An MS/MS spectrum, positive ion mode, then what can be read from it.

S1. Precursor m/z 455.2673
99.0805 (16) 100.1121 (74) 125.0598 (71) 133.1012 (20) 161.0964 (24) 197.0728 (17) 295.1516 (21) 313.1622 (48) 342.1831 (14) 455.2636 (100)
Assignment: By mass alone: 125.0598 C7H9O2+, 100.1121 C6H14N+, 99.0805 C6H11O+. Observed at 615 s.

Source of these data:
Source given for the study: environmental samples
Mass spectrometer: Q Exactive
Preparation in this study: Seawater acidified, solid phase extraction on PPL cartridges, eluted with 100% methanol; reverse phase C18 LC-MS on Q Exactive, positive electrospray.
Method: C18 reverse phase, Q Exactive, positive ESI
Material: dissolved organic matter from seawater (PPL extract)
Extract: solid phase extraction (PPL), methanol
Title: Lab ETNP 2017 and 2018
Tags: DOM, marine metabolomes
Repository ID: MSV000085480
